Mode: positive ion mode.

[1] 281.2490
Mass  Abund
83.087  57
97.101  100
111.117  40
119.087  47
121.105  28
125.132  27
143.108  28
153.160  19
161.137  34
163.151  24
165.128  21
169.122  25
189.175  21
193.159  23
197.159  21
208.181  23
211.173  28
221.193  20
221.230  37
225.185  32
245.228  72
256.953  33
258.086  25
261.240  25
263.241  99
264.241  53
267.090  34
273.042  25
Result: Ion formula C18H33O2+; adduct and structure open. Elutes at 9.6 min.

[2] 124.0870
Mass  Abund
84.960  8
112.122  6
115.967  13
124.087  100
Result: Ion formula probably C6H10N3+. A better scan would help confirm this. Elutes at 9.6 min.

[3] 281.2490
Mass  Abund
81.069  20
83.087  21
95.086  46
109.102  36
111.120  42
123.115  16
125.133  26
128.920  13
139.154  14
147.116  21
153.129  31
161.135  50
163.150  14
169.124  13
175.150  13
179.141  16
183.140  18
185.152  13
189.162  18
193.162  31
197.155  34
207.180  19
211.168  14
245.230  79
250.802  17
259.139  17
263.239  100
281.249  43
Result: Ion formula probably C18H33O2+. Elutes at 9.6 min.

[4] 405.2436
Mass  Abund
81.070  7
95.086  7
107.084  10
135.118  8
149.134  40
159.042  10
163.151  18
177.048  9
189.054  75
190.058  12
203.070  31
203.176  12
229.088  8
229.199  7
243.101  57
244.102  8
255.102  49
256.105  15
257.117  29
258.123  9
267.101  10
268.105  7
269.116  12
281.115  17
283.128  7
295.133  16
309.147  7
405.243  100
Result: Small ions: 95.086 C7H11+, 81.070 C6H9+. No confident formula. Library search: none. Elutes at 9.6 min.

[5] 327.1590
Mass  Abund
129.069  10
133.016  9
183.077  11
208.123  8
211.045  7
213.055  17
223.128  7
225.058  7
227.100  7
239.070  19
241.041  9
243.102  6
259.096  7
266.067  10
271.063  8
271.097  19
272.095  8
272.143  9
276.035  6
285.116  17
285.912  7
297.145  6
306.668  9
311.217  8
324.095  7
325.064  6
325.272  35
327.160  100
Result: Ion formula probably C20H23O4+. A better scan would help confirm this. Elutes at 9.7 min.

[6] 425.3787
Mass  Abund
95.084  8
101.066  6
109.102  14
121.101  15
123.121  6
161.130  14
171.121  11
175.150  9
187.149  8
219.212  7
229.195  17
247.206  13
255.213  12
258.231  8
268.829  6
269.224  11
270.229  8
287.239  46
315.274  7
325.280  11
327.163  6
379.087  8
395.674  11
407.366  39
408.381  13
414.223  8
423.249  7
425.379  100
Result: Ion formula probably C30H49O+. A better scan would help confirm this. Elutes at 9.7 min.

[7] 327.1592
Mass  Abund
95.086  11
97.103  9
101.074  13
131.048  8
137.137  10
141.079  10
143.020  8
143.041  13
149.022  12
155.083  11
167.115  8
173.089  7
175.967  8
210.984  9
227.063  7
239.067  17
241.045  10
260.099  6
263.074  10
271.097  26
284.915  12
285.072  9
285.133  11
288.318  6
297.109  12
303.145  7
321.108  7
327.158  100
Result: Ion formula probably C20H23O4+. A better scan would help confirm this. Elutes at 9.7 min.

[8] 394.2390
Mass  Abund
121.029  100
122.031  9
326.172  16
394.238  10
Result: Ion formula probably C25H32NO3+. Elutes at 9.8 min.
Peak assignments: 394.238 precursor; 121.029 C7H5O2+

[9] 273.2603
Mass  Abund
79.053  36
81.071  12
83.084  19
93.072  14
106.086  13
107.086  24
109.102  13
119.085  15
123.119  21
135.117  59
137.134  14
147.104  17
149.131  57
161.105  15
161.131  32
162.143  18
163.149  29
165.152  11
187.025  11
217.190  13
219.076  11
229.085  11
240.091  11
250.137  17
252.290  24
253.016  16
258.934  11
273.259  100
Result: No confident formula. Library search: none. Elutes at 9.8 min.

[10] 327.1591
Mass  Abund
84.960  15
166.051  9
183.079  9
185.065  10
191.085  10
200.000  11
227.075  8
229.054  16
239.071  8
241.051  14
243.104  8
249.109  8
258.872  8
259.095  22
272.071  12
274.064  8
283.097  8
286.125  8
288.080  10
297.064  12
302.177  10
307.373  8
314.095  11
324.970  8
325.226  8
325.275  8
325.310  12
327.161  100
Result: Ion formula probably C20H23O4+. A better scan would help confirm this. Elutes at 9.8 min.

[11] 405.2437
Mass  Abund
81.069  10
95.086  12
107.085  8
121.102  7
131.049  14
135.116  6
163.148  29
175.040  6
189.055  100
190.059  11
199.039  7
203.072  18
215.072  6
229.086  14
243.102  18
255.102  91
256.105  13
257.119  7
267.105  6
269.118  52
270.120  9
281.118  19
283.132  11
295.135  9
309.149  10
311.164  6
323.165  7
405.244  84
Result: Ranked ion formulas (unconfirmed): C27H33O3+, score 0.80. Under C27H33O3+: fragment formulas: 323.165 C21H23O3+, 311.164 C20H23O3+, 309.149 C20H21O3+, 281.118 C18H17O3+, 269.118 C17H17O3+, 255.102 C16H15O3+, 243.102 C15H15O3+, 229.086 C14H13O3+, 199.039 C12H7O3+, 189.055 C11H9O3+, 175.040 C10H7O3+, 163.148 C12H19+, 131.049 C9H7O+, 121.102 C9H13+, 107.085 C8H11+, 95.086 C7H11+, 81.069 C6H9+. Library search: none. Elutes at 9.8 min.

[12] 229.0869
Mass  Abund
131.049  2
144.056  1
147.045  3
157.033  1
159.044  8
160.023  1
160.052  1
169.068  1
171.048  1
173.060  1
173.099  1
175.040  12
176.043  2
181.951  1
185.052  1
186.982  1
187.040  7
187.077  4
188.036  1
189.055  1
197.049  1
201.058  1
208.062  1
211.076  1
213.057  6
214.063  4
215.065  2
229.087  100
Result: Ion C14H13O3+, likely [M+H]+ of C14H12O3; structure open. Likely class: Coumarins and derivatives. A better scan would help confirm this. Elutes at 9.8 min.
Peak assignments: 229.087 precursor; 214.063 C13H10O3+•; 211.076 C14H11O2+ loss of H2O; 189.055 C11H9O3+ loss of C3H4; 187.040 C11H7O3+ loss of C3H6; 175.040 C10H7O3+ loss of C4H6; 173.060 C11H9O2+ loss of C3H4O; 159.044 C10H7O2+ loss of C4H6O; 147.045 C9H7O2+ loss of C5H6O; 131.049 C9H7O+ loss of C5H6O2
Structure candidates for C14H12O3 [M+H]+, most likely first: Seselin, CC1(C)C=Cc2c(ccc3ccc(=O)oc23)O1, p=8%; angenomalin, C=C(C)C1Cc2c(ccc3ccc(=O)oc23)O1, p=7%; something else, p=85%

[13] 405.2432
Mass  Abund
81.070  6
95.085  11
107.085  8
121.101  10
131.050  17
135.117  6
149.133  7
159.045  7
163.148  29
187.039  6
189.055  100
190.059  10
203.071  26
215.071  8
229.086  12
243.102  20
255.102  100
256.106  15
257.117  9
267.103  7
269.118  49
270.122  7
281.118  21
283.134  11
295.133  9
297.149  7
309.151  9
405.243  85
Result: Small ions: 163.148 C12H19+, 135.117 C10H15+, 121.101 C9H13+, 107.085 C8H11+, 95.085 C7H11+, 81.070 C6H9+. Ranked ion formulas (unconfirmed): C27H33O3+, score 0.30. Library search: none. Elutes at 9.8 min.

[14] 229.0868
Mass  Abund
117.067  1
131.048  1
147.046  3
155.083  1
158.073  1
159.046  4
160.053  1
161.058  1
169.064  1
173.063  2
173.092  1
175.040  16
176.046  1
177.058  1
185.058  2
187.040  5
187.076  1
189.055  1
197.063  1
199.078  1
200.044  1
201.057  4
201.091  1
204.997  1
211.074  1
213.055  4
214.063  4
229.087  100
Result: Ion C14H13O3+, likely [M+H]+ of C14H12O3; structure open. Likely class: Coumarins and derivatives. A better scan would help confirm this. Elutes at 9.9 min.
Peak assignments: 229.087 precursor; 214.063 C13H10O3+•; 213.055 C13H9O3+ loss of CH4; 201.091 C13H13O2+ loss of CO; 189.055 C11H9O3+ loss of C3H4; 187.076 C12H11O2+ loss of C2H2O; 187.040 C11H7O3+ loss of C3H6; 175.040 C10H7O3+ loss of C4H6; 169.064 C12H9O+ loss of C2H4O2
Structure candidates for C14H12O3 [M+H]+, most likely first: Seselin, CC1(C)C=Cc2c(ccc3ccc(=O)oc23)O1, p=8%; angenomalin, C=C(C)C1Cc2c(ccc3ccc(=O)oc23)O1, p=7%; something else, p=85%

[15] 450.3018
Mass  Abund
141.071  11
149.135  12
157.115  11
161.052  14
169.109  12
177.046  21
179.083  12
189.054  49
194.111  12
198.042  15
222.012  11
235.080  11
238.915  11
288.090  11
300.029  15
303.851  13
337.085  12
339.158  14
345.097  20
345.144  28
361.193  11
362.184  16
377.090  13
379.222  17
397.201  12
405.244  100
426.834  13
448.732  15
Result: Mass differences fit C2H7N to 405.244. Small ions: 169.109 C7H13N4O+. No confident formula. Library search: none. Elutes at 9.9 min.

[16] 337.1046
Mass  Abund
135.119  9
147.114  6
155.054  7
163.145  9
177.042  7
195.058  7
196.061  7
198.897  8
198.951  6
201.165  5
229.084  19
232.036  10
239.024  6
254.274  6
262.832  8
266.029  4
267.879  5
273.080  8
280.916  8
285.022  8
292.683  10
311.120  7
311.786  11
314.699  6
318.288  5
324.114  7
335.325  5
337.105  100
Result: No confident formula. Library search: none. Elutes at 9.9 min.

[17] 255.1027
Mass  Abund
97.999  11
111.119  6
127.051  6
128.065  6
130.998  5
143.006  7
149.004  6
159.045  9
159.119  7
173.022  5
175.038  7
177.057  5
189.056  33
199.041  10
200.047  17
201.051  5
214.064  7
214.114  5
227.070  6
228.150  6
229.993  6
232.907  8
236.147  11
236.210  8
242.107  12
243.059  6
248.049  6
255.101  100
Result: Ion formula probably C16H15O3+. Elutes at 9.9 min.

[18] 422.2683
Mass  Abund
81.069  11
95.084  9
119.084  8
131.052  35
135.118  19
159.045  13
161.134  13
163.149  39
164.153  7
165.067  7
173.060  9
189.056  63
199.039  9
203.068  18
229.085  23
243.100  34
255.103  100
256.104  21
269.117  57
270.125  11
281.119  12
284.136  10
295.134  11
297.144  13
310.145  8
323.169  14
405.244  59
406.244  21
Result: Small ions: 163.149 C12H19+. No confident formula. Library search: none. Elutes at 9.9 min.

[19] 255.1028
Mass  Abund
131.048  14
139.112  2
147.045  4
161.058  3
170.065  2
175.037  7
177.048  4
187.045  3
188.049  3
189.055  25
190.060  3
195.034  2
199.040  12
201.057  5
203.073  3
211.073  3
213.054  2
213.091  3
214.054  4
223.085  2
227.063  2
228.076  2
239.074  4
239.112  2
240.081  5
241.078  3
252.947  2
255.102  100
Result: Ion formula probably C16H15O3+. Elutes at 9.9 min.

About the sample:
Source: Citrus sinensis
MS platform: maXis 4G
Preparation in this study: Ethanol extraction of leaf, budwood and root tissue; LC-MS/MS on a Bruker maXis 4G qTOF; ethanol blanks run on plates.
This injection: setting: orchard grove; strain: Parson Brown scion; genotype: rootstock Sour Orange; health: Survivor; material: Roots; extract: ethanol; disease rating: 2
Dataset: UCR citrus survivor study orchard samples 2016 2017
